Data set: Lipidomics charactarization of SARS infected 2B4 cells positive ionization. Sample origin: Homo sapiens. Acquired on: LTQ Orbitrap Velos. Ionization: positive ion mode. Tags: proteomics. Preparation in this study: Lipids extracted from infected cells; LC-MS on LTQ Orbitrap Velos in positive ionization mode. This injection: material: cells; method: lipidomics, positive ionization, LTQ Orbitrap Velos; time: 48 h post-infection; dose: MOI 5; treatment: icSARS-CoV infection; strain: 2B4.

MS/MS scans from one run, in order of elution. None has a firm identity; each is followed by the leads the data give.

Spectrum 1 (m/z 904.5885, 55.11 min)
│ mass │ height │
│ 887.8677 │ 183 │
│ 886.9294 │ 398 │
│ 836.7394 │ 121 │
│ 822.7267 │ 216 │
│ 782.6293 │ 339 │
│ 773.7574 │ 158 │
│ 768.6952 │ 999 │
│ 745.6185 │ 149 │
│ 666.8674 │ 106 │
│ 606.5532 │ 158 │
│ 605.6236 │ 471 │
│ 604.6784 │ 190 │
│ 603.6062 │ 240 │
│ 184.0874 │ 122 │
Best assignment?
Best ion formula, uncertain: C47H87NO13P+. Much of the strong signal is not assigned to this ion.

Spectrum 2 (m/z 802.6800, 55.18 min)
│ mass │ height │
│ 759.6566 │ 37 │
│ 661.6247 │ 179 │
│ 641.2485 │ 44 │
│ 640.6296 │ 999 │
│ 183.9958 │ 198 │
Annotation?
Best ion formula, uncertain: C46H92NO9+.

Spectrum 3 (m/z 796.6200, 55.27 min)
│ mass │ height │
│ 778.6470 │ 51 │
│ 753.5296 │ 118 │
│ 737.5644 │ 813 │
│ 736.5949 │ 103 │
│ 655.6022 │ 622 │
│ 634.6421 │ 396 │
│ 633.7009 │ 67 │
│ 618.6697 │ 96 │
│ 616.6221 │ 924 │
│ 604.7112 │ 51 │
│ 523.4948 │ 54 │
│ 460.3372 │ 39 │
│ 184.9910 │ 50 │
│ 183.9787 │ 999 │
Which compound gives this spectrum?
Best ion formula, uncertain: C46H87NO7P+.
Peak assignments: 655.6022 C44H79O3+ (loss of C2H8NO4P)
